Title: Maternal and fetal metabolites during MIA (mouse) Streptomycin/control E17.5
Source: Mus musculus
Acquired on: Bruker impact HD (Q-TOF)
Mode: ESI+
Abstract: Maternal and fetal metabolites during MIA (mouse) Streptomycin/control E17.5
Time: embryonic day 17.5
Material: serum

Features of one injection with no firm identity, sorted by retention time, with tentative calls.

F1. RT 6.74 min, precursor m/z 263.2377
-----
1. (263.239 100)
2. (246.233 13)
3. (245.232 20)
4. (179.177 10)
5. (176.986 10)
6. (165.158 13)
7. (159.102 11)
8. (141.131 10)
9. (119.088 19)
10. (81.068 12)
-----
Tentative composition C18H31O+.

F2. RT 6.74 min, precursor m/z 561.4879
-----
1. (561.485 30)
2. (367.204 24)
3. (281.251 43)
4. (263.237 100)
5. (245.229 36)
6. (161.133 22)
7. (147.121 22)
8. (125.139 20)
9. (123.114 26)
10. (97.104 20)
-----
The ion is C36H65O4+. Some main peaks are unassigned, so the spectrum may be mixed.

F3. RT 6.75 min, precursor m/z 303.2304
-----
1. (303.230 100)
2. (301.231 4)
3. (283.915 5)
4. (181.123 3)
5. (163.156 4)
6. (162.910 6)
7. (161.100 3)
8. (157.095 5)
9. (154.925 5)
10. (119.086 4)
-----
The ion is C18H32NaO2+. Another ion of the same compound would help confirm this.

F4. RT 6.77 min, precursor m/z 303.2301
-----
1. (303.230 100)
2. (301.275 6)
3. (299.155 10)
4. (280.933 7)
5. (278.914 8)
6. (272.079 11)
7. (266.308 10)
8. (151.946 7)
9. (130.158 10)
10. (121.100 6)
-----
The ion is C18H32NaO2+. Another ion of the same compound would help confirm this.

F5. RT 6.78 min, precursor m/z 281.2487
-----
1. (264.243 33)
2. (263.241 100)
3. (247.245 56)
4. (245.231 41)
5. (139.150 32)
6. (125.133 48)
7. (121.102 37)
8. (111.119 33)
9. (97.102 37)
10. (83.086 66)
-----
The ion is C18H33O2+. A better scan would help confirm this.

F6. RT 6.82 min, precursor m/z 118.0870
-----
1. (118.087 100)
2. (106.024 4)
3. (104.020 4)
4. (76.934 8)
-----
Tentative composition C5H12NO2+.

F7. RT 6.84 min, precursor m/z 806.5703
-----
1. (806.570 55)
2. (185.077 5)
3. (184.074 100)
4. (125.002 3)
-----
C46H81NO8P+; most likely C46H80NO8P as [M+H]+. No structure assigned. Class: Glycerophospholipids. Confidence 0.95.
Annotated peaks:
806.570 C46H81NO8P+ (precursor)
184.074 C5H15NO4P+

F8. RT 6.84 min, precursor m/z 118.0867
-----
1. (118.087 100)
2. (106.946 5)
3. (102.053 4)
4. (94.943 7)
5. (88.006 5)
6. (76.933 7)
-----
Tentative composition C5H12NO2+.
